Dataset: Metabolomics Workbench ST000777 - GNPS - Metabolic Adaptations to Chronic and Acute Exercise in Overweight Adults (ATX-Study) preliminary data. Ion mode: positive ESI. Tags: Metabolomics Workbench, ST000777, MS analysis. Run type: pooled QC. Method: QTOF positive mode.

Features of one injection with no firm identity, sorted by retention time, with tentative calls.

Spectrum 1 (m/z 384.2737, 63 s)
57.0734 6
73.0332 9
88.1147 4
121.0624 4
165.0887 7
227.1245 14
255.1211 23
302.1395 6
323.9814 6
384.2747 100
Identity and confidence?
Best ion formula, uncertain: C21H38NO5+. This scan alone may not settle the call.

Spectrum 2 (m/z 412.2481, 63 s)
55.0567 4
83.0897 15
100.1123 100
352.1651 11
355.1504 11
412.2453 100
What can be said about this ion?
By mass alone: 100.1123 C6H14N+. Ranked ion formulas (unconfirmed): C25H34NO4+ (45% of fragment height). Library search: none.

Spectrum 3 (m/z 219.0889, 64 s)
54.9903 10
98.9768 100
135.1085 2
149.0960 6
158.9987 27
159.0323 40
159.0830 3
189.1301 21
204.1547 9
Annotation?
Reads as metal adduct ion.

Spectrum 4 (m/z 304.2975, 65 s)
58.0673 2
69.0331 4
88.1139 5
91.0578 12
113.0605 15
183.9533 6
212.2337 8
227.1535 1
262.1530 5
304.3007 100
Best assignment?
The ion is C21H38N+. This scan alone may not settle the call.

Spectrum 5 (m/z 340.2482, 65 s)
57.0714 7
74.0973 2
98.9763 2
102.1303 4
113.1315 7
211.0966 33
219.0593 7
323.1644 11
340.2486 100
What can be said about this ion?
Best ion formula, uncertain: C19H34NO4+. This scan alone may not settle the call.

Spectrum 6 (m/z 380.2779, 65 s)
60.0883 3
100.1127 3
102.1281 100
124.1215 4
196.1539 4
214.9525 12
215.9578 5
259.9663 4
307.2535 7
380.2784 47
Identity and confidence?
Best ion formula, uncertain: C22H38NO4+.
Ranked candidates for C22H38NO4 [M]+: CCC(C)(C)C(O)(C(=O)OCC[N+](CC)(CC)CC)c1ccc(OC)cc1, p=22% | other, p=78%
Fragment ions: m/z 102.1281 C6H16N+ | m/z 380.2784 C22H38NO4+ (precursor)

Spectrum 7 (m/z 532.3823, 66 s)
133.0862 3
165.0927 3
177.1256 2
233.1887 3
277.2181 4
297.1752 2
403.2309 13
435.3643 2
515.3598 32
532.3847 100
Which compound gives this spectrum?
Best ion formula, uncertain: C28H54NO8+. This spectrum alone may not be enough to confirm it.
Ranked candidates for C28H50O8 [M+NH4]+: CC(C)(C)CC(C)(C)c1ccc(OCCOCCOCCOCCOCCOCCOCCO)cc1, p=41% | other, p=59%
Fragment ions: m/z 403.2309 C20H35O8+ | m/z 515.3598 C28H51O8+ (NH3 lost) | m/z 532.3847 C28H54NO8+ (precursor)

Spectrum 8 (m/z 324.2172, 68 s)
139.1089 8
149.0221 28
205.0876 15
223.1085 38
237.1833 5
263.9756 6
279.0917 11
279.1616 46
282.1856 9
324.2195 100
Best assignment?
Neutral losses: C2H7N to 279.1616. No confident formula. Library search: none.

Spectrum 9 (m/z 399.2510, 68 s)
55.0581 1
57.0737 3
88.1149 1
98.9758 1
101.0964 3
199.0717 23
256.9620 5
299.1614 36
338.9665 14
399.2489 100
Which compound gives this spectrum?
[M+H]+ of C18H39O7P: Tri(butoxyethyl)phosphate, CCCCOCCOP(=O)(OCCOCCCC)OCCOCCCC.

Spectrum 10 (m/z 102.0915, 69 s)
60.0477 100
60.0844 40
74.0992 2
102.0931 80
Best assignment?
Best ion formula, uncertain: C5H12NO+.

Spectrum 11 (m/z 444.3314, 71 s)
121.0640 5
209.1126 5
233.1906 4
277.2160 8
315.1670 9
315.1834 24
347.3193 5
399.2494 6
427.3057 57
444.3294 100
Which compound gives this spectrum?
Tentatively CC(C)(C)CC(C)(C)c1ccc(OCCOCCOCCOCCOCCO)cc1 or a related isomer (C24H42O6, [M+NH4]+). Likely class: Benzene and substituted derivatives.
Ranked candidates for C24H42O6 [M+NH4]+: CC(C)(C)CC(C)(C)c1ccc(OCCOCCOCCOCCOCCO)cc1, p=42% | CCCCCC(C)(C)c1ccc(OCCOCCOCCOCCOCCO)cc1, p=3% | other, p=55%
Fragment ions: m/z 121.0640 C8H9O+ | m/z 233.1906 C16H25O+ | m/z 427.3057 C24H43O6+ (NH3 lost) | m/z 444.3294 C24H46NO6+ (precursor)

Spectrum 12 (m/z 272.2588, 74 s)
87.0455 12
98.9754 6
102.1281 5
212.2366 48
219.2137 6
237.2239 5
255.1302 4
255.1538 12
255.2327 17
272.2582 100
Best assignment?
Best ion formula, uncertain: C16H34NO2+. This scan alone may not settle the call.
Fragment ions: m/z 102.1281 C6H16N+ | m/z 212.2366 C14H30N+ (C2H4O2 lost) | m/z 255.2327 C16H31O2+ (NH3 lost) | m/z 272.2582 C16H34NO2+ (precursor)

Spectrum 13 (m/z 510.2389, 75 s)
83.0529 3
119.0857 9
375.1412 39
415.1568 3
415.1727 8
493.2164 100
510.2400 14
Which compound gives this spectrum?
Neutral losses: NH3 to 493.2164. By mass alone: 119.0857 C9H11+. No confident formula. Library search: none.

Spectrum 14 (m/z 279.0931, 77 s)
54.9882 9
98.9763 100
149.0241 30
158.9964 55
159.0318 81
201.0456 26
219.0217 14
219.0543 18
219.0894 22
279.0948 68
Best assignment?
Reads as metal adduct ion.

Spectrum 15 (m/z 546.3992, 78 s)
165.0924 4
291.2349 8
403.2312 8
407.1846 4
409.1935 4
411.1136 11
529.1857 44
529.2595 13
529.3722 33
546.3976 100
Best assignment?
The ion is C29H56NO8+. This scan alone may not settle the call.
